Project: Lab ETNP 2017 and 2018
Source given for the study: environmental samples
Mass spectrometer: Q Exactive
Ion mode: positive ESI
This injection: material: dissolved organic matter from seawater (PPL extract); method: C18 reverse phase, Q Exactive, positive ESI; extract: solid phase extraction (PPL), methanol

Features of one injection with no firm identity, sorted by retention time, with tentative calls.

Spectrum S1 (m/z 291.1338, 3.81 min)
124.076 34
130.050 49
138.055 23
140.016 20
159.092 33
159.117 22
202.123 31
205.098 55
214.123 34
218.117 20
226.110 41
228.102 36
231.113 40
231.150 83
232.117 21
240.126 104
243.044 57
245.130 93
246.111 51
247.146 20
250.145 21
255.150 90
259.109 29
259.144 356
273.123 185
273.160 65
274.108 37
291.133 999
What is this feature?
The ion is C15H19N2O4+.

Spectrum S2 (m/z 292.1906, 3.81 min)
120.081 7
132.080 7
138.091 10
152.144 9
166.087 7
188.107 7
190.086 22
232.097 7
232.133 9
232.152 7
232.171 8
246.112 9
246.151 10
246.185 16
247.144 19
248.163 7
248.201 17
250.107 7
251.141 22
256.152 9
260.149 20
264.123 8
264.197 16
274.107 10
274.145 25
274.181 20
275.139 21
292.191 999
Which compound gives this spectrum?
Ion C17H26NO3+, likely [M+H]+ of C17H25NO3; structure open.

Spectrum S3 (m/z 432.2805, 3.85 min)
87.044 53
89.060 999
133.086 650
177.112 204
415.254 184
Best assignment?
Likely Nonaethylene glycol, OCCOCCOCCOCCOCCOCCOCCOCCOCCO (C18H38O10, [M+NH4]+). Class: Organooxygen compounds. Confidence 0.88.
Annotated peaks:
87.044 C4H7O2+
89.060 C4H9O2+ from *CCOCCO
133.086 C6H13O3+ from *CCOCCOCCO
177.112 C8H17O4+ from *CCOCCOCCOCCO
415.254 C18H39O10+ (loss of NH3)
Chance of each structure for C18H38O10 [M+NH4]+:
Nonaethylene glycol, OCCOCCOCCOCCOCCOCCOCCOCCOCCO: 0.88
other: 0.12

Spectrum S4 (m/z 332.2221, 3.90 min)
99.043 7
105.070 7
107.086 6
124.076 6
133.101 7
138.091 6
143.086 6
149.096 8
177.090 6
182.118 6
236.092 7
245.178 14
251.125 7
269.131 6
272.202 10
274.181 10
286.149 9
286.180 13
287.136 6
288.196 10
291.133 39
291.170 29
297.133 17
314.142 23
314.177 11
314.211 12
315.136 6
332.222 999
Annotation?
Tentative composition C20H30NO3+.

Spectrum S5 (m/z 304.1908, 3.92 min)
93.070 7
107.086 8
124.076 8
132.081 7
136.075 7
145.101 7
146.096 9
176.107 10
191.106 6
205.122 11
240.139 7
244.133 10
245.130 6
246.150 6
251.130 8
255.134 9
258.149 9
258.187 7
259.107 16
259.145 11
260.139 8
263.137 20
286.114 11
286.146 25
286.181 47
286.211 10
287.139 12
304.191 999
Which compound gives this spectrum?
Tentative composition C18H26NO3+. Confidence 0.81.
Annotated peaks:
93.070 C7H9+
107.086 C8H11+
124.076 C7H10NO+
132.081 C9H10N+
136.075 C8H10NO+
145.101 C11H13+
146.096 C10H12N+
176.107 C11H14NO+
205.122 C13H17O2+ (loss of C5H9NO)
240.139 C16H18NO+ (loss of C2H8O2)
244.133 C15H18NO2+ (loss of C3H8O)
246.150 C15H20NO2+ (loss of C3H6O)
258.149 C16H20NO2+ (loss of C2H6O)
286.181 C18H24NO2+ (loss of H2O)
304.191 C18H26NO3+ precursor

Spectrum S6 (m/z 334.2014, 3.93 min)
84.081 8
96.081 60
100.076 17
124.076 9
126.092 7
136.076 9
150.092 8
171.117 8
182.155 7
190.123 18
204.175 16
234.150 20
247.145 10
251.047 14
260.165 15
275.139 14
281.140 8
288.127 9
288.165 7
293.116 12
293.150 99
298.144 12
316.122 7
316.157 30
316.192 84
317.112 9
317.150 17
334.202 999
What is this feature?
Tentative composition C19H28NO4+.

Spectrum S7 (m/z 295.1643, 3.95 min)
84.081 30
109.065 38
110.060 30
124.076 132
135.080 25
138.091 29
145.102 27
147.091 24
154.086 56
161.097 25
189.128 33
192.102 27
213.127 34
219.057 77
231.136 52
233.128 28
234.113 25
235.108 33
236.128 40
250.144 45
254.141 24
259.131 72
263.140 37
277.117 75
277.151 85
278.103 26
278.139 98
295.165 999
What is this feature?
Ion C15H23N2O4+, likely [M+H]+ of C15H22N2O4; structure open. A better scan would help confirm this. Confidence 0.73.
Annotated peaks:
84.081 C5H10N+
109.065 C7H9O+
110.060 C6H8NO+
124.076 C7H10NO+
135.080 C9H11O+
138.091 C8H12NO+
145.102 C11H13+
147.091 C9H11N2+
154.086 C8H12NO2+
161.097 C11H13O+
189.128 C13H17O+
192.102 C11H14NO2+
233.128 C13H17N2O2+ (loss of C2H6O2)
234.113 C13H16NO3+ (loss of C2H7NO)
235.108 C12H15N2O3+ (loss of C3H8O)
236.128 C13H18NO3+ (loss of C2H5NO)
250.144 C14H20NO3+ (loss of CH3NO)
263.140 C14H19N2O3+ (loss of CH4O)
278.139 C15H20NO4+ (loss of NH3)
295.165 C15H23N2O4+ precursor

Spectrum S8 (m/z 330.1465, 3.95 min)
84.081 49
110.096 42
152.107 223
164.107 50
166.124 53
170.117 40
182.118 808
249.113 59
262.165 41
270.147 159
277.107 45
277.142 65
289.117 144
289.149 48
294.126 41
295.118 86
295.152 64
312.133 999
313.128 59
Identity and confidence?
Small ions: 164.107 C10H14NO+, 152.107 C9H14NO+. No formula scored well. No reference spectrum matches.

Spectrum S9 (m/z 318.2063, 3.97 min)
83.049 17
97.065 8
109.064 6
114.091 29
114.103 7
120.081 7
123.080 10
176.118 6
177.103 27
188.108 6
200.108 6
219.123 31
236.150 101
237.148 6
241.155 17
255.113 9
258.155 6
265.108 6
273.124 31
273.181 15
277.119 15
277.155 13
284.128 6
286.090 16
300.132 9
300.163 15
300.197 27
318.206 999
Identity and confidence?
Tentative composition C19H28NO3+.

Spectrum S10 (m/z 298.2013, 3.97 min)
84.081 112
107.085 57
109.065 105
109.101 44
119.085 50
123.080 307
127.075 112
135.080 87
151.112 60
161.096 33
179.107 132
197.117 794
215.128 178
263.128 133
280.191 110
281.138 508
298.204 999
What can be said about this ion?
Neutral losses: H2O to 280.191. Small ions: 151.112 C10H15O+, 135.080 C9H11O+, 127.075 C7H11O2+, 123.080 C8H11O+, 119.085 C9H11+, 109.101 C8H13+, 109.065 C7H9O+, 107.085 C8H11+, 84.081 C5H10N+. No formula scored well. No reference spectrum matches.

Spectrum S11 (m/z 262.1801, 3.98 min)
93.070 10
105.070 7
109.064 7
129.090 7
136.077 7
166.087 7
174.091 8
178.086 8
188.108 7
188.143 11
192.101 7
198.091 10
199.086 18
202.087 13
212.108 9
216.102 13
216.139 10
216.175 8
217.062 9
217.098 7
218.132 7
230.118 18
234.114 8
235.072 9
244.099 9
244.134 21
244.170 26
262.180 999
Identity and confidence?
The ion is C16H24NO2+.

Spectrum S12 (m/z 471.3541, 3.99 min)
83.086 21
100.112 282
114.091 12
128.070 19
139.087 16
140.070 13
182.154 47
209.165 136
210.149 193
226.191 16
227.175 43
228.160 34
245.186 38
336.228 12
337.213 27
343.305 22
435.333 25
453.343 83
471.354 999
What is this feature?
Tentatively NCCCCCCNC(=O)CCCCC(=O)NCCCCCCNC(=O)CCCCC(=O)O or a related isomer (C24H46N4O5, [M+H]+). Confidence 0.52.
Annotated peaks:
83.086 C6H11+
100.112 C6H14N+
114.091 C6H12NO+
128.070 C6H10NO2+
139.087 C7H11N2O+
140.070 C7H10NO2+
182.154 C11H20NO+
209.165 C12H21N2O+
210.149 C12H20NO2+
226.191 C12H24N3O+
227.175 C12H23N2O2+
228.160 C12H22NO3+
245.186 C12H25N2O3+
435.333 C24H43N4O3+ (loss of 2 H2O)
453.343 C24H45N4O4+ (loss of H2O)
471.354 C24H47N4O5+ precursor
Chance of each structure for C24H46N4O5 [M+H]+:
NCCCCCCNC(=O)CCCCC(=O)NCCCCCCNC(=O)CCCCC(=O)O: 0.40
other: 0.60

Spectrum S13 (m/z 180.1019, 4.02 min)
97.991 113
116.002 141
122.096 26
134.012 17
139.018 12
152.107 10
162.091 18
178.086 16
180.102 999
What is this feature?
Tentative composition C10H14NO2+.

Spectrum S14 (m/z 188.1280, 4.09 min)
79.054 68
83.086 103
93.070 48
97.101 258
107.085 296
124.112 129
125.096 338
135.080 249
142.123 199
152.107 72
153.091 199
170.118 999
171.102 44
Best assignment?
Tentatively 9-amino-9-oxononanoic acid, NC(=O)CCCCCCCC(=O)O (C9H17NO3, [M+H]+). Class: Fatty Acyls. Confidence 0.53.
Annotated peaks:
79.054 C6H7+
83.086 C6H11+
93.070 C7H9+ (loss of C2H9NO3)
97.101 C7H13+ (loss of C2H5NO3)
107.085 C8H11+ (loss of CH7NO3)
124.112 C8H14N+ (loss of CH2O2 + H2O)
125.096 C8H13O+ (loss of CH5NO2)
135.080 C9H11O+ (loss of 2 H2O + NH3)
142.123 C8H16NO+ (loss of CH2O2)
152.107 C9H14NO+ (loss of 2 H2O)
153.091 C9H13O2+ (loss of H2O + NH3)
170.118 C9H16NO2+ (loss of H2O)
171.102 C9H15O3+ (loss of NH3)
Chance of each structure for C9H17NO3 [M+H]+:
9-amino-9-oxononanoic acid, NC(=O)CCCCCCCC(=O)O: 0.53
8-amino-7-oxononanoic acid, CC(N)C(=O)CCCCCC(=O)O: 0.07
8-amino-2-methyl-8-oxooctanoic acid, CC(CCCCCC(N)=O)C(=O)O: 0.05
other: 0.35

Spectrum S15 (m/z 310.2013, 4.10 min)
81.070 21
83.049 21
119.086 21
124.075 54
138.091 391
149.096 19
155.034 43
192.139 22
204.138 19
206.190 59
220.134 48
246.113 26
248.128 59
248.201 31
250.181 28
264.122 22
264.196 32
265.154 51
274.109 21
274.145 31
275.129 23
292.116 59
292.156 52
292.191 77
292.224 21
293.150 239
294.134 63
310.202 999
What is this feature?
Tentative composition C17H28NO4+. Confidence 0.87.
Annotated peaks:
81.070 C6H9+
83.049 C5H7O+
119.086 C9H11+
124.075 C7H10NO+
138.091 C8H12NO+
149.096 C10H13O+
155.034 C7H7O4+
192.139 C12H18NO+
204.138 C13H18NO+
206.190 C14H24N+
220.134 C13H18NO2+ (loss of C4H10O2)
248.128 C14H18NO3+ (loss of C3H10O)
248.201 C16H26NO+ (loss of CH2O3)
250.181 C15H24NO2+ (loss of C2H4O2)
264.196 C16H26NO2+ (loss of CH2O2)
292.191 C17H26NO3+ (loss of H2O)
310.202 C17H28NO4+ precursor
